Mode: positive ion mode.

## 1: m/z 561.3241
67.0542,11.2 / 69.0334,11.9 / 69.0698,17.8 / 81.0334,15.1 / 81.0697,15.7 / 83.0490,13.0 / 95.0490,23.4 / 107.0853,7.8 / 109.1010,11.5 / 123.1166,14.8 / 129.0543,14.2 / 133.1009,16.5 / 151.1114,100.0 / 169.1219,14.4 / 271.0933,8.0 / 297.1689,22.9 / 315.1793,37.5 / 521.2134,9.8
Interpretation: Small ions: 169.1219 C10H17O2+, 151.1114 C10H15O+, 133.1009 C10H13+, 129.0543 C6H9O3+, 123.1166 C9H15+, 109.1010 C8H13+, 107.0853 C8H11+, 95.0490 C6H7O+, 83.0490 C5H7O+, 81.0697 C6H9+, 81.0334 C5H5O+, 69.0698 C5H9+, 69.0334 C4H5O+, 67.0542 C5H7+. Ranked ion formulas (unconfirmed): C28H49O11+, score 0.29. It comes off at 6.4 min.

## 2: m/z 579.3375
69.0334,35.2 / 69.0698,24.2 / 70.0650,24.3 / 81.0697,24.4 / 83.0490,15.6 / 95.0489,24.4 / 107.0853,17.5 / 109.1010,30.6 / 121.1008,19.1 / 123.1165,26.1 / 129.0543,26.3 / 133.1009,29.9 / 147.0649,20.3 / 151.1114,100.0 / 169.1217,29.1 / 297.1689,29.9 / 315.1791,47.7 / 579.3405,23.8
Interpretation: Ranked ion formulas (unconfirmed): C29H47N4O8+, score 0.60. Top candidate: [M+H]+ of C29H46N4O8. Assuming C29H47N4O8+: assigned ions: 315.1791 C16H27O6+, 297.1689 C16H25O5+, 169.1217 C10H17O2+, 151.1114 C10H15O+, 147.0649 C6H11O4+, 133.1009 C10H13+, 129.0543 C6H9O3+, 123.1165 C9H15+, 121.1008 C9H13+, 109.1010 C8H13+, 107.0853 C8H11+, 95.0489 C6H7O+, 83.0490 C5H7O+, 81.0697 C6H9+, 70.0650 C4H8N+, 69.0698 C5H9+, 69.0334 C4H5O+. It comes off at 6.4 min.

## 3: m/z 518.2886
95.0853,15.0 [C7H11+] / 107.0489,63.1 [C7H7O+] / 107.0854,9.2 [C8H11+] / 109.1009,11.9 [C8H13+] / 119.0853,14.5 [C9H11+] / 121.1009,9.4 [C9H13+] / 133.1009,12.7 [C10H13+] / 161.1321,15.9 [C12H17+] / 241.1946,8.9 [C18H25+] / 243.2102,15.7 [C18H27+] / 267.1740,14.0 [C19H23O+] / 269.1894,100.0 [C19H25O+] / 270.1930,14.1 / 482.2676,18.7 [C32H36NO3+ (2 H2O lost)] / 483.2531,15.9 [C32H35O4+ (H2O + NH3 lost)] / 500.2784,17.4 [C32H38NO4+ (H2O lost)] / 501.2664,10.7 / 518.2892,45.3 [precursor]
Interpretation: Likely formula C32H39NO5 ([M+H]+, ion C32H40NO5+). (p = 0.85). It comes off at 6.4 min.
Candidates for C32H39NO5 [M+H]+, with the chance of each: C=CC1(C)C=C(C)C2C3C(Oc4ccc(cc4)CC4(O)NC(=O)C5(OC45)C(=O)C31)C1C(C)CC(C)CC21C (0.15); none of these (0.85)

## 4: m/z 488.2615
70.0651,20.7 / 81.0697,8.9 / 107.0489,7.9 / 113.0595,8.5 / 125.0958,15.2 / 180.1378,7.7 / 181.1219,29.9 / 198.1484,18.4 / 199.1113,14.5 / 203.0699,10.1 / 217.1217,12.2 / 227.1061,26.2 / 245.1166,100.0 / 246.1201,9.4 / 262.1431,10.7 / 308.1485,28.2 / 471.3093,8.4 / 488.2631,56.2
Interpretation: Small ions: 125.0958 C8H13O+, 113.0595 C6H9O2+, 107.0489 C7H7O+, 81.0697 C6H9+, 70.0651 C4H8N+. Often a marker: 70.0651 (proline immonium); isomers are possible. Ranked ion formulas (unconfirmed): C27H38NO7+, score 0.30. It comes off at 6.4 min.

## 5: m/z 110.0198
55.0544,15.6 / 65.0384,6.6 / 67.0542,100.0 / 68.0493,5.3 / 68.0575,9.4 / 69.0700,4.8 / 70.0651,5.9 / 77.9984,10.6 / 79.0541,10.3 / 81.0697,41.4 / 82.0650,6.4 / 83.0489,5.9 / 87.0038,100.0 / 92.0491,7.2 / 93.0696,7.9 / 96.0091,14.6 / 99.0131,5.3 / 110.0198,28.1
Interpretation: Probably not a sample metabolite as such: magnesium adduct ion, MgC2H4N3O+. This scan alone may not settle the call. (p = 0.89). It comes off at 6.4 min.

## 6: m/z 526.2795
70.0650,13.6 [C4H8N+] / 107.0489,52.8 [C7H7O+] / 107.0853,16.9 [C8H11+] / 109.0646,13.1 [C7H9O+] / 119.0853,13.6 [C9H11+] / 121.1009,15.4 [C9H13+] / 123.1166,12.6 [C9H15+] / 161.1321,60.8 [C12H17+] / 163.1477,34.8 [C12H19+] / 176.0701,17.8 [C10H10NO2+] / 187.1477,21.2 [C14H19+] / 205.1582,100.0 [C14H21O+] / 268.0960,15.3 [C16H14NO3+] / 430.2363,12.7 [C28H32NO3+ (C2H8O4 lost)] / 462.2636,12.3 [C29H36NO4+ (CH2O2 + H2O lost)] / 472.2481,15.3 [C30H34NO4+ (3 H2O lost)] / 490.2580,34.1 [C30H36NO5+ (2 H2O lost)] / 508.2666,25.3 [C30H38NO6+ (H2O lost)]
Interpretation: Tentative composition C30H40NO7+. This ion alone may not settle the call. (p = 0.52). It comes off at 6.4 min.

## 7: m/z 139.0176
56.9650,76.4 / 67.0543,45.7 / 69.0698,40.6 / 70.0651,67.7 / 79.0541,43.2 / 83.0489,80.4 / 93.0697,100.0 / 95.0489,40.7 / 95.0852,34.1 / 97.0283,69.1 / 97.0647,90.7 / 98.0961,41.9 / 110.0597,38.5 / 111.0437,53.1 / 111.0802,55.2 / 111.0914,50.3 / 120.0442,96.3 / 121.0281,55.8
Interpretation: Probably not a sample metabolite as such: calcium adduct ion, CaC4H7N2O+. This scan alone may not settle the call. (p = 0.77). It comes off at 6.5 min.

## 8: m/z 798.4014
149.0808,4.1 [C6H13O4+] / 178.0709,4.9 [C6H12NO5+] / 234.1333,7.3 [C10H20NO5+] / 267.1095,6.4 [C14H16N2NaO2+] / 279.1313,10.1 [C12H20N2NaO4+] / 309.1202,5.3 [C16H18N2NaO3+] / 310.1272,3.6 / 311.1357,38.3 [C16H20N2NaO3+] / 312.1390,4.0 / 436.2193,16.7 / 478.2297,9.9 / 537.2744,5.1 [C34H37N2O4+] / 549.2675,19.7 [C28H38N4NaO6+] / 550.2685,8.7 / 565.2611,3.8 [C28H38N4NaO7+] / 566.2646,6.8 [C34H36N3O5+] / 594.2520,5.4 [C28H37N5NaO8+] / 798.4016,100.0 [precursor]
Interpretation: Likely formula C42H57N5O9 ([M+Na]+, ion C42H57N5NaO9+). This ion alone may not settle the call. (p = 0.75). It comes off at 6.5 min.

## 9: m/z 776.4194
58.0653,100.0 [C3H8N+] / 70.0650,31.5 [C4H8N+] / 100.1118,74.2 [C6H14N+] / 107.0489,7.6 [C7H7O+] / 218.1169,11.6 [C13H16NO2+] / 228.1014,10.9 [C14H14NO2+] / 234.1119,9.5 [C13H16NO3+] / 303.1335,8.4 [C16H19N2O4+] / 303.1699,26.5 [C17H23N2O3+] / 315.1336,10.9 [C17H19N2O4+] / 388.1854,11.7 [C20H26N3O5+] / 400.1854,79.2 [C21H26N3O5+] / 401.1884,10.7 / 411.2267,8.8 [C24H31N2O4+] / 418.1961,11.6 [C21H28N3O6+] / 515.2853,10.8 [C27H39N4O6+] / 527.2852,21.7 [C28H39N4O6+] / 758.4092,8.7 [C42H56N5O8+ (H2O lost)]
Interpretation: Likely formula C42H57N5O9 ([M+H]+, ion C42H58N5O9+). Likely class: Peptidomimetics. (p = 0.81). It comes off at 6.5 min.

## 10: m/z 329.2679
67.0542,44.8 [C5H7+] / 69.0698,17.8 [C5H9+] / 81.0697,68.9 [C6H9+] / 83.0853,26.8 [C6H11+] / 85.1009,24.5 [C6H13+] / 95.0853,69.1 [C7H11+] / 99.0803,15.5 [C6H11O+] / 109.1010,33.9 [C8H13+] / 113.0958,35.6 [C7H13O+] / 121.1009,14.9 [C9H13+] / 123.1165,21.2 [C9H15+] / 133.1009,23.6 [C10H13+] / 137.1322,15.2 [C10H17+] / 147.1165,14.7 [C11H15+] / 187.1323,14.9 [C10H19O3+] / 279.2311,78.4 [C18H31O2+ (CH6O2 lost)] / 287.2111,100.0 / 288.2160,37.4
Interpretation: Likely formula C19H36O4 ([M+H]+, ion C19H37O4+). (p = 0.82). It comes off at 6.5 min.

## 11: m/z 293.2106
55.0180,21.6 [C3H3O+] / 67.0542,20.8 [C5H7+] / 79.0540,21.6 [C6H7+] / 81.0697,27.4 [C6H9+] / 93.0697,27.5 [C7H9+] / 95.0853,23.8 [C7H11+] / 97.0646,49.5 [C6H9O+] / 107.0853,25.3 [C8H11+] / 125.0958,25.2 [C8H13O+] / 126.0910,36.4 / 133.1009,22.5 [C10H13+] / 149.0957,24.0 [C10H13O+] / 229.0853,21.2 / 252.1951,31.8 / 257.0802,94.8 / 275.0908,29.7 / 275.1998,86.0 [C18H27O2+ (H2O lost)] / 293.2105,100.0 [precursor]
Interpretation: Composition C18H29O3+; not identified further. (p = 1.00). It comes off at 6.5 min.

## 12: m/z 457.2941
55.0544,18.4 [C4H7+] / 59.0493,46.2 [C3H7O+] / 69.0698,14.3 [C5H9+] / 81.0697,13.0 [C6H9+] / 83.0853,48.5 [C6H11+] / 95.0853,18.3 [C7H11+] / 97.1010,14.1 [C7H13+] / 107.0852,21.3 [C8H11+] / 109.0645,42.3 [C7H9O+] / 109.1009,12.1 [C8H13+] / 121.1009,19.8 [C9H13+] / 147.1164,24.4 [C11H15+] / 187.0749,24.4 [C12H11O2+] / 189.0906,14.1 [C12H13O2+] / 191.1062,37.5 [C12H15O2+] / 217.1944,15.6 [C16H25+] / 313.2152,27.2 [C21H29O2+] / 331.2257,100.0 [C21H31O3+]
Interpretation: Likely formula C28H40O5 ([M+H]+, ion C28H41O5+). Likely class: Prenol lipids. (p = 0.88). It comes off at 6.5 min.
Candidates for C28H40O5 [M+H]+, with the chance of each: C=C(C=CC(C)C1CCC2C(=CC(=O)OC3(C)CCC(O)CC3=O)C(=O)CCC21C)C(C)C (0.08); CC(C=CC(C)C(C)(C)O)C1CCC2C(=CC(=O)OC3(C)CCC=CC3=O)C(=O)CCC21C (in silico) (0.03); none of these (0.89)

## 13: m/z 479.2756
95.0489,1.4 [C6H7O+] / 131.0464,1.3 [C7H8NaO+] / 339.2885,0.9 / 371.2181,20.9 [C21H32NaO4+] / 372.2215,2.6 / 412.2445,0.9 / 479.2754,100.0 [precursor]
Interpretation: Likely formula C28H40O5 ([M+Na]+, ion C28H40NaO5+). Likely class: Prenol lipids. (p = 0.79). It comes off at 6.5 min.

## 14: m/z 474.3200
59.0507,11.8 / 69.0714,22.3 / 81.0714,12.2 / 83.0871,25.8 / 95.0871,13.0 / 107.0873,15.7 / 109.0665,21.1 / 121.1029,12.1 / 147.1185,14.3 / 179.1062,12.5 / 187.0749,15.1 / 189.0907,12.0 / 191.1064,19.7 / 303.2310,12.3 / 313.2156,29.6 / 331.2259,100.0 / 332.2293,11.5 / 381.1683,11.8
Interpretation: Ranked ion formulas (unconfirmed): C28H44NO5+, score 0.16. It comes off at 6.5 min.

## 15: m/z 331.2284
55.0545,23.7 [C4H7+] / 59.0493,23.0 [C3H7O+] / 67.0542,35.8 [C5H7+] / 69.0698,33.4 [C5H9+] / 81.0697,52.9 [C6H9+] / 83.0854,34.0 [C6H11+] / 87.0261,72.5 / 93.0697,22.2 [C7H9+] / 95.0853,52.0 [C7H11+] / 97.1010,18.5 [C7H13+] / 107.0853,22.5 [C8H11+] / 109.1010,27.0 [C8H13+] / 121.1010,20.7 [C9H13+] / 157.1042,25.8 / 187.0753,29.7 [C12H11O2+] / 295.2080,40.9 / 313.2185,48.4 / 331.2260,100.0 [precursor]
Interpretation: Tentative composition C21H31O3+. (p = 0.80). It comes off at 6.5 min.

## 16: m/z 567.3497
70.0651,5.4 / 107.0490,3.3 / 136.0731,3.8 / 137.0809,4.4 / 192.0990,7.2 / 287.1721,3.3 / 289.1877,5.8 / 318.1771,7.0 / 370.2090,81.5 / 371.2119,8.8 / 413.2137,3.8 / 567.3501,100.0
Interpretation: Small ions: 137.0809 C5H13O4+, 70.0651 C4H8N+. It comes off at 6.5 min.

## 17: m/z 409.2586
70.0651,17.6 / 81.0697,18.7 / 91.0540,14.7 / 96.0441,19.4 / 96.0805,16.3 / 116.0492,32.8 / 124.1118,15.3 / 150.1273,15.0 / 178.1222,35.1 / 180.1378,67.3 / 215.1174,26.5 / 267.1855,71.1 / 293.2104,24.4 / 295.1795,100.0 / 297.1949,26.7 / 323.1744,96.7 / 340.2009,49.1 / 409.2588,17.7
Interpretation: Ranked ion formulas (unconfirmed): C24H33N4O2+, score 0.60. Top candidate: [M+H]+ of C24H32N4O2. Assuming C24H33N4O2+: assigned ions: 340.2009 C20H26N3O2+, 323.1744 C20H23N2O2+, 297.1949 C19H25N2O+, 295.1795 C19H23N2O+, 267.1855 C18H23N2+, 215.1174 C13H15N2O+, 180.1378 C11H18NO+, 178.1222 C11H16NO+, 150.1273 C10H16N+, 124.1118 C8H14N+, 116.0492 C8H6N+, 96.0805 C6H10N+, 96.0441 C5H6NO+, 91.0540 C7H7+, 81.0697 C6H9+, 70.0651 C4H8N+. It comes off at 6.5 min.

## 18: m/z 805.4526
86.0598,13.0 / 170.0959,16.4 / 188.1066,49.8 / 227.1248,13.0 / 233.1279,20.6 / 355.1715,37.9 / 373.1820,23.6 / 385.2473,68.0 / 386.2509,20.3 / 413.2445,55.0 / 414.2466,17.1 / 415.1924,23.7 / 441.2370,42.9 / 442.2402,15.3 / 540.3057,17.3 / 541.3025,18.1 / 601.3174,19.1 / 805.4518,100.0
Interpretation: Small ions: 170.0959 C12H12N+, 86.0598 C4H8NO+. It comes off at 6.5 min.

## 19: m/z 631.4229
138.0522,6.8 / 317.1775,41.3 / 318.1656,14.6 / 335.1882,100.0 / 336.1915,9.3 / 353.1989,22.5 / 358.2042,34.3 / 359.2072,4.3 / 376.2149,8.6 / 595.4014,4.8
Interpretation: Tentative composition C33H60NO10+. The selected precursor is its M+1 isotope peak. (p = 0.57). It comes off at 6.5 min.

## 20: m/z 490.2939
70.0650,14.4 [C4H8N+] / 95.0853,15.9 [C7H11+] / 107.0489,79.4 [C7H7O+] / 109.1009,24.3 [C8H13+] / 119.0852,13.3 [C9H11+] / 133.1009,13.4 [C10H13+] / 147.1165,16.8 [C11H15+] / 161.1320,12.5 [C12H17+] / 173.1321,13.1 [C13H17+] / 175.1477,13.2 [C13H19+] / 187.1477,15.3 [C14H19+] / 255.2100,13.9 [C19H27+] / 257.2257,100.0 [C19H29+] / 283.2051,23.8 [C20H27O+] / 445.2725,25.4 [C30H37O3+ (CH3NO lost)] / 472.2837,19.7 [C31H38NO3+ (H2O lost)] / 473.2677,28.9 [C31H37O4+ (NH3 lost)] / 490.2951,57.2 [precursor]
Interpretation: Likely formula C31H39NO4 ([M+H]+, ion C31H40NO4+). (p = 0.84). It comes off at 6.6 min.
Candidates for C31H39NO4 [M+H]+, with the chance of each: Pyrrocidine B, C=CC1C=C(C)C2C3C(Oc4ccc(cc4)CC4(O)CC(C(=O)N4)C(=O)C13)C1C(C)CC(C)CC21C (0.18); none of these (0.82)

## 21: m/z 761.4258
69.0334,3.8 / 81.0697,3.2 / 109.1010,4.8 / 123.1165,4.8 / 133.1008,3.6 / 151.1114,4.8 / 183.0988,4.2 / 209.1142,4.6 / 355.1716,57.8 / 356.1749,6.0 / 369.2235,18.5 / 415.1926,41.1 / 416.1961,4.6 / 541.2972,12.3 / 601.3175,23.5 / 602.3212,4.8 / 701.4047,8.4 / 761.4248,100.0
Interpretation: Neutral losses: C2H4O2 to 701.4047. Small ions: 151.1114 C10H15O+, 133.1008 C10H13+, 123.1165 C9H15+, 109.1010 C8H13+, 81.0697 C6H9+, 69.0334 C4H5O+. It comes off at 6.6 min.

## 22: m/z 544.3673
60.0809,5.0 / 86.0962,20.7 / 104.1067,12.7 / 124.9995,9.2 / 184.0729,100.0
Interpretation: Small ions: 104.1067 C5H14NO+, 86.0962 C5H12N+. It comes off at 6.6 min.

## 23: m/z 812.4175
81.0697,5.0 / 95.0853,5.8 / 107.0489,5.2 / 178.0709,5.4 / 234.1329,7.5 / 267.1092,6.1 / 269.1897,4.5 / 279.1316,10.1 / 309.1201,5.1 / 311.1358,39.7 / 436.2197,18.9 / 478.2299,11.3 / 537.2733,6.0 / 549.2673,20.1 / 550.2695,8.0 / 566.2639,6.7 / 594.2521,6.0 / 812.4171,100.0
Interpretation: Small ions: 107.0489 C7H7O+, 95.0853 C7H11+, 81.0697 C6H9+. It comes off at 6.6 min.

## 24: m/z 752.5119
57.0701,47.4 [C4H9+ (piece *C(C)(C)C)] / 87.0439,26.6 [C4H7O2+] / 89.0595,100.0 [C4H9O2+ (piece *CCOCCO)] / 121.0645,13.9 [C8H9O+] / 130.0861,5.2 / 131.0701,10.6 [C6H11O3+] / 133.0856,66.0 [C6H13O3+ (piece *CCOCCOCCO)] / 147.0801,11.6 [C10H11O+] / 149.0957,5.1 [C10H13O+] / 165.0907,9.4 [C10H13O2+] / 175.0963,6.3 [C8H15O4+] / 177.1119,18.6 [C8H17O4+ (piece *CCOCCOCCOCCO)] / 221.1377,4.2 [C10H21O5+ (piece *CCOCCOCCOCCOCCO)] / 233.1894,24.2 [C16H25O+ (piece *CCOc1ccc(C(C)(C)CC(C)(C)C)cc1)] / 277.2155,31.1 [C18H29O2+ (piece *CCOCCOc1ccc(C(C)(C)CC(C)(C)C)cc1)] / 321.2415,5.1 [C20H33O3+ (piece *CCOCCOCCOc1ccc(C(C)(C)CC(C)(C)C)cc1)] / 507.2708,4.1 / 735.4872,6.1 [C38H71O13+ (NH3 lost)]
Interpretation: [M+NH4]+ of C38H70O13, probably CC(C)(C)CC(C)(C)c1ccc(OCCOCCOCCOCCOCCOCCOCCOCCOCCOCCOCCOCCO)cc1. Likely class: Benzene and substituted derivatives. (p = 0.74). It comes off at 6.6 min.
Candidates for C38H70O13 [M+NH4]+, with the chance of each: CC(C)(C)CC(C)(C)c1ccc(OCCOCCOCCOCCOCCOCCOCCOCCOCCOCCOCCOCCO)cc1 (0.74); CCCCCCCCc1ccc(OCCOCCOCCOCCOCCOCCOCCOCCOCCOCCOCCOCCO)cc1 (0.04); none of these (0.22)

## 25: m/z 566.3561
86.0962,29.4 [C5H12N+] / 146.9813,91.2 [C2H5NaO4P+] / 206.0547,37.5 [C5H14NNaO4P+] / 383.2905,8.0 / 507.2831,100.0 [C26H45NaO6P+ (C3H9N lost)] / 508.2864,15.1 / 566.3560,37.5 [precursor]
Interpretation: Tentative composition C29H54NNaO6P+. This ion alone may not settle the call. (p = 0.88). It comes off at 6.7 min.

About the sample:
Species named by the depositors: Alternaria
Instrument: Q Exactive
Time: 3 weeks
Material: fungal culture extract
Method: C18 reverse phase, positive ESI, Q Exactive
Extract: ethyl acetate
Data set: Chemical and Genetic Fungal Diversity
